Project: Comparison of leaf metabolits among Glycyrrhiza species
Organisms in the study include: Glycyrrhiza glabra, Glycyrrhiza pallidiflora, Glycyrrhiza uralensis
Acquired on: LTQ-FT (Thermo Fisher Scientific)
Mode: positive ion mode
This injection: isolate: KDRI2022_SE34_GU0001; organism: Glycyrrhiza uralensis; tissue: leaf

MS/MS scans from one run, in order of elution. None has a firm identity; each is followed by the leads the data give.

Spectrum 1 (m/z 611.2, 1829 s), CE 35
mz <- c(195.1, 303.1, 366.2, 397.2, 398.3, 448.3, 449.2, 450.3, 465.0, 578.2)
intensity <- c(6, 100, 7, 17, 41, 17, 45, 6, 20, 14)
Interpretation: Best ion formula, uncertain: C27H31O16+. The call may need more than this one scan.

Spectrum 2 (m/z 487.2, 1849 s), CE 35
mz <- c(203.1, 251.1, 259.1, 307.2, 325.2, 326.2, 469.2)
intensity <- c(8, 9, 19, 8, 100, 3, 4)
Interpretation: Best ion formula, uncertain: C21H36NaO11+. The call may need more than this one scan. Estimated probability 0.68.

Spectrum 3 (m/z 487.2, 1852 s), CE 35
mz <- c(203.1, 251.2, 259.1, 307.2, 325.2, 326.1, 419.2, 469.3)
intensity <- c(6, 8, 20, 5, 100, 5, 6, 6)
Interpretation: Best ion formula, uncertain: C21H36NaO11+. The call may need more than this one scan.

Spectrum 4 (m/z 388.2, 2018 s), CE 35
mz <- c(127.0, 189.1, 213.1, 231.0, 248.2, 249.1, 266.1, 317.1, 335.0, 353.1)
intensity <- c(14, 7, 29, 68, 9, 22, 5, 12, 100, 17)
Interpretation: Best ion formula, uncertain: C17H26NO9+. The call may need more than this one scan.

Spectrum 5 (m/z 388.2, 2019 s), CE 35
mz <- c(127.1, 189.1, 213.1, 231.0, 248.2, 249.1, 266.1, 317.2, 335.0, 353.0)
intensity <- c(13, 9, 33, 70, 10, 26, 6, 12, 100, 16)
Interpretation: Best ion formula, uncertain: C17H26NO9+. The call may need more than this one scan.

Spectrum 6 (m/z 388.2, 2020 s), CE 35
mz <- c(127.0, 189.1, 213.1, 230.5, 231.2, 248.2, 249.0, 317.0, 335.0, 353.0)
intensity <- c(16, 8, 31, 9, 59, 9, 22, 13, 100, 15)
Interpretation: Best ion formula, uncertain: C17H26NO9+. The call may need more than this one scan.

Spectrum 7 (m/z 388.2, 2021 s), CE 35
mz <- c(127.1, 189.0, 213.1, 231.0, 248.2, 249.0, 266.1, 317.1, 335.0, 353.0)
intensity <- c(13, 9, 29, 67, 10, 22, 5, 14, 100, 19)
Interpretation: Best ion formula, uncertain: C17H26NO9+. The call may need more than this one scan.

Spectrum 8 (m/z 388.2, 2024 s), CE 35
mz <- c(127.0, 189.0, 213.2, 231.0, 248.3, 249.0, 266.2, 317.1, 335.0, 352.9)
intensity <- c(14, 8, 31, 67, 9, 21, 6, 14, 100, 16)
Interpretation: Best ion formula, uncertain: C17H26NO9+. The call may need more than this one scan.

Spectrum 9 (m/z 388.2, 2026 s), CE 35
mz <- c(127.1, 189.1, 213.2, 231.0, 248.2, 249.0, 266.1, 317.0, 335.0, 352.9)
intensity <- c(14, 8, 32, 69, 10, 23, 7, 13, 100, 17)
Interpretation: Best ion formula, uncertain: C17H26NO9+. The call may need more than this one scan.

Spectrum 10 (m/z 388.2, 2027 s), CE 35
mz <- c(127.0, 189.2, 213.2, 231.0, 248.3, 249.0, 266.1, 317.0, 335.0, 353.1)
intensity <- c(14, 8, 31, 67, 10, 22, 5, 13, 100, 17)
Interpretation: Best ion formula, uncertain: C17H26NO9+. The call may need more than this one scan.

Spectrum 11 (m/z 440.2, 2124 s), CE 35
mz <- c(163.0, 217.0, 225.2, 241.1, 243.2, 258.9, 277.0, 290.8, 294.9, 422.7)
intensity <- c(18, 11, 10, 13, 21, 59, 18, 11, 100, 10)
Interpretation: Best ion formula, uncertain: C19H38NO10+. The call may need more than this one scan.

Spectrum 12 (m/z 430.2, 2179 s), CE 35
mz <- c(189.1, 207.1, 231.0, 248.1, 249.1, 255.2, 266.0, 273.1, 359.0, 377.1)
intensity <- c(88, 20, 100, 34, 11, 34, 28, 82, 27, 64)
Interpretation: Best ion formula, uncertain: C19H28NO10+. The call may need more than this one scan.

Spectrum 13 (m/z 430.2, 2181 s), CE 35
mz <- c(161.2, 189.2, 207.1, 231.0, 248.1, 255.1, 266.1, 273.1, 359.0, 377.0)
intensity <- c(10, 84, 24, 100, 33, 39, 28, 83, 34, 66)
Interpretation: Best ion formula, uncertain: C19H28NO10+. The call may need more than this one scan.

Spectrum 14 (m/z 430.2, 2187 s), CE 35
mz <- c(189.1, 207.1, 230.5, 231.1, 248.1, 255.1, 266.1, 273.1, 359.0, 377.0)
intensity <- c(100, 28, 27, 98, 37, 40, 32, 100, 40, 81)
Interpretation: Best ion formula, uncertain: C19H28NO10+. The call may need more than this one scan. Estimated probability 0.59.

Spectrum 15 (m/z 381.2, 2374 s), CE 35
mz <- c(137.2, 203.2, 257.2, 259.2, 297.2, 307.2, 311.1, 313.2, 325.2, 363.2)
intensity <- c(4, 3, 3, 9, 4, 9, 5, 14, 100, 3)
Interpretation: Best ion formula, uncertain: C24H29O4+. The call may need more than this one scan.
